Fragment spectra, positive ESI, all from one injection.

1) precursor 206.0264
54.034	9	C3H4N+
133.052	15
134.059	7	C8H8NO+ (C2OS lost)
149.016	8
150.029	8
160.021	7	C9H6NS+ (CH2O2 lost)
178.030	10	C9H8NOS+ (CO lost)
178.208	3
179.111	2
204.010	12
206.026	100	C10H8NO2S+ precursor
Identity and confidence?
Ion formula C10H8NO2S+; adduct and structure open. This scan alone may not settle the call. Confidence 0.96. tR 18.9 min.

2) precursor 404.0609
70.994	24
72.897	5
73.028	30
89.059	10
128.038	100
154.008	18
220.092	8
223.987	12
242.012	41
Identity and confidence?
By mass alone: 89.059 C4H9O2+, 73.028 C3H5O2+. Formula: undetermined. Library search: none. tR 17.4 min.

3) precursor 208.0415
70.994	37	C3H3S+
163.016	23
190.030	100	C10H8NOS+ (H2O lost)
Which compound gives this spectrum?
Ion C10H10NO2S+, likely [M+H]+ of C10H9NO2S; structure open. Likely class: Azoles. This scan alone may not settle the call. Confidence 0.91. tR 18.3 min.
Candidates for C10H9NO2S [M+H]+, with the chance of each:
- Aeruginol, OCc1csc(-c2ccccc2O)n1 (26%)
- 4-[4-(hydroxymethyl)-1,3-thiazol-2-yl]phenol, OCc1csc(-c2ccc(O)cc2)n1 (6%)
- other (68%)

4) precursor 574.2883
67.052	11
87.044	5	C4H7O2+
99.044	19	C5H7O2+
102.085	11
114.992	3
115.038	6	C5H7O3+
123.115	26	C9H15+
124.058	2
128.105	5
159.065	100	C7H11O4+
216.123	52	C10H18NO4+
230.131	3
242.131	4
298.187	3
328.141	4
360.169	35	C16H26NO8+
574.283	4	C27H44NO12+ precursor
Identity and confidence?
Best ion formula, uncertain: C27H44NO12+. This scan alone may not settle the call. Confidence 0.75. tR 17.4 min.

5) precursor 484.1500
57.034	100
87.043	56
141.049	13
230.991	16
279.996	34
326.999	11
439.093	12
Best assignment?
Mass differences fit C2H7N to 439.093. By mass alone: 87.043 C4H7O2+, 57.034 C3H5O+. Formula: undetermined. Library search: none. tR 11.2 min.

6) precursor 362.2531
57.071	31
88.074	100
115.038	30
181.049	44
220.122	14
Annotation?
By mass alone: 88.074 C4H10NO+, 57.071 C4H9+. Formula: undetermined. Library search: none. tR 15.2 min.

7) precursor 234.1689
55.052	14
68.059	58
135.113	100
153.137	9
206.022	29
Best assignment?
Best ion formula, uncertain: C11H24NO4+. This scan alone may not settle the call. Some main peaks are unassigned, so the spectrum may be mixed. tR 18.8 min.

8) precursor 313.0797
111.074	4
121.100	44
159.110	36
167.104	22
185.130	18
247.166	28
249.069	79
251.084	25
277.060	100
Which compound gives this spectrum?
Mass differences fit 2 H2O to 277.060. Formula candidates: C12H17N4O2S2+ (score 0.08, explains 75%). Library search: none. tR 16.5 min.

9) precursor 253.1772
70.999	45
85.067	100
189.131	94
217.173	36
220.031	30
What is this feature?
Best ion formula, uncertain: C15H25O3+. This scan alone may not settle the call. Some main peaks are unassigned, so the spectrum may be mixed. tR 17.1 min.

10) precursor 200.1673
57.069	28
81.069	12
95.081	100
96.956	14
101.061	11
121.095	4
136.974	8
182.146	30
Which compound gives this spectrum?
Best ion formula, uncertain: C11H22NO2+. This scan alone may not settle the call. Some main peaks are unassigned, so the spectrum may be mixed. tR 16.5 min.

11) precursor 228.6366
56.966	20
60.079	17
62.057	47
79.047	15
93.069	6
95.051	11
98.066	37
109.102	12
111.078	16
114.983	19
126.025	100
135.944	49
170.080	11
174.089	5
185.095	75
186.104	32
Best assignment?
Formula: undetermined. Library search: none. tR 14.6 min.

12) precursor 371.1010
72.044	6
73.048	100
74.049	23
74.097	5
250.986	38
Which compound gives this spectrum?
By mass alone: 74.097 C4H12N+, 72.044 C3H6NO+. Formula: undetermined. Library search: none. tR 10.7 min.

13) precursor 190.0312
70.995	100	C3H3S+
71.927	2
120.043	91	C7H6NO+ (C3H2S lost)
163.016	39
190.032	63	C10H8NOS+ precursor
Identity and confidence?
[M+H-H2O]+ of C10H9NO2S, probably Aeruginol, OCc1csc(-c2ccccc2O)n1. This scan alone may not settle the call. Confidence 0.74. tR 17.3 min.
Candidates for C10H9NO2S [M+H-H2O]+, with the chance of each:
- Aeruginol, OCc1csc(-c2ccccc2O)n1 (74%)
- other (26%)

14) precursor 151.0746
69.068	15
91.051	33
107.083	100	C8H11+ (CO2 lost)
Identity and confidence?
Ion C9H11O2+, likely [M+H]+ of C9H10O2; structure open. Confidence 0.88. tR 17.8 min.

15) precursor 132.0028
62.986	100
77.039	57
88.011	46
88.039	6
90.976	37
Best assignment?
Likely inorganic or metal-containing ion. Confidence 0.80. tR 4.0 min.

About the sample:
Source: Streptomyces sp.
MS platform: 6530A Q-TOF LC/MS
Study design: Extracts of environmental Streptomyces and Nocardia actinobacterial isolates from Mexico were profiled by LC-MS/MS for natural products discovery. The design is a survey of isolates without treatment groups.
Strain: KL109B
Latitude and longitude as deposited: 18.06 N, 89.48 W
Study: Mexican Actinobacterial Isolates
Repository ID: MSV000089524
